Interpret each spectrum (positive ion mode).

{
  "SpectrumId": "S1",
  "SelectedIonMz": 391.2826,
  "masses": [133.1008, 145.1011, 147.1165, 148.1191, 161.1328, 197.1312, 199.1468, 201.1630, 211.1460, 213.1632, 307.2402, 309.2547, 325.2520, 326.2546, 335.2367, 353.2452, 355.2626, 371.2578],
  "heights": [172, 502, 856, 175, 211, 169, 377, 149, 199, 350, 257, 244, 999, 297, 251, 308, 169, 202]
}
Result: [M+H]+ of C24H38O4; best candidate, uncertain: 12-Ketolithocholic acid, CC(CCC(=O)O)C1CCC2C3CCC4CC(O)CCC4(C)C3CC(=O)C12C. Likely class: Steroids and steroid derivatives. Confidence 0.51. Observed at 431 s.
Candidates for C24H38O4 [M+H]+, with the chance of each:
12-Ketolithocholic acid, CC(CCC(=O)O)C1CCC2C3CCC4CC(O)CCC4(C)C3CC(=O)C12C: 0.51
7beta-Hydroxy-12-oxo-5beta-cholan-24-oic Acid, CC(CCC(=O)O)C1CCC2C3C(O)CC4CCCCC4(C)C3CC(=O)C12C: 0.04
none of these: 0.45
Annotated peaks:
m/z 133.1008 C10H13+
m/z 145.1011 C11H13+
m/z 147.1165 C11H15+
m/z 161.1328 C12H17+
m/z 197.1312 C15H17+ (loss of C9H22O4)
m/z 199.1468 C15H19+ (loss of C9H20O4)
m/z 201.1630 C15H21+ (loss of C9H18O4)
m/z 211.1460 C16H19+ (loss of C8H20O4)
m/z 213.1632 C16H21+ (loss of C8H18O4)
m/z 307.2402 C23H31+ (loss of CH8O4)
m/z 309.2547 C23H33+ (loss of CH6O4)
m/z 325.2520 C23H33O+ (loss of CH6O3)
m/z 355.2626 C24H35O2+ (loss of 2 H2O)

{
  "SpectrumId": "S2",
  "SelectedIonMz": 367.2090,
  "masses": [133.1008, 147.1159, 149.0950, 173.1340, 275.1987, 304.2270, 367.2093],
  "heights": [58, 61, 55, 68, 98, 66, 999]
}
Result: Ion C18H32NaO6+, likely [M+Na]+ of C18H32O6; structure open. This ion alone may not settle the call. Confidence 0.90. Observed at 354 s.
Annotated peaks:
m/z 133.1008 C10H13+
m/z 173.1340 C13H17+ (loss of C5H15NaO6)
m/z 367.2093 precursor

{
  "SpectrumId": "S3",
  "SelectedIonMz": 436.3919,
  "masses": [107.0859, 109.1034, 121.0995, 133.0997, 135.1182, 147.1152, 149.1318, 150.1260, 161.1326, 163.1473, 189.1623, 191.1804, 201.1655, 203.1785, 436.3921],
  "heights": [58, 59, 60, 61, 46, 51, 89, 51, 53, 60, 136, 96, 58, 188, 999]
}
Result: Formula candidates: C31H50N+, score 0.74. If C31H50N+: fragment formulas: 203.1785 C15H23+, 201.1655 C15H21+, 191.1804 C14H23+, 189.1623 C14H21+, 163.1473 C12H19+, 161.1326 C12H17+, 150.1260 C10H16N+, 149.1318 C11H17+, 147.1152 C11H15+, 135.1182 C10H15+, 133.0997 C10H13+, 121.0995 C9H13+, 107.0859 C8H11+. Observed at 581 s.

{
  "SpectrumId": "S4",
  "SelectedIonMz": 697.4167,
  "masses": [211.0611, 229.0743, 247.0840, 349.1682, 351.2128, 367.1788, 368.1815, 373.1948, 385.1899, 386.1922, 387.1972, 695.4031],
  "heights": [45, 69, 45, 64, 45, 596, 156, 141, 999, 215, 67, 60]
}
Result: Formula candidates: C38H57N4O8+, score 0.11. Observed at 412 s.

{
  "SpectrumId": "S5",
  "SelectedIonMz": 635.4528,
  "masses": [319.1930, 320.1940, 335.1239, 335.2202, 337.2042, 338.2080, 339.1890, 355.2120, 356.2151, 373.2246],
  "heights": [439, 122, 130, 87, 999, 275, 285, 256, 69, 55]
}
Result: Ion formula probably C33H64NO10+. What was isolated is the M+1 isotope of that ion. Confidence 0.79. Observed at 511 s.

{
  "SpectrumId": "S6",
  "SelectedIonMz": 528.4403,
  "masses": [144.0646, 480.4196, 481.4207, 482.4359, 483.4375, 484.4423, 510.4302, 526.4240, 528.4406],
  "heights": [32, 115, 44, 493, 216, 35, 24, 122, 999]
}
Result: Ion formula probably C34H58NO3+. Confidence 0.64. Observed at 645 s.
Annotated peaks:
m/z 144.0646 C6H10NO3+
m/z 480.4196 C33H54NO+ (loss of CH4O2)
m/z 482.4359 C33H56NO+ (loss of CH2O2)
m/z 510.4302 C34H56NO2+ (loss of H2O)
m/z 528.4406 precursor

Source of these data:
Species named by the depositors: Homo sapiens
MS platform: maXis
Title: Mattress Dust
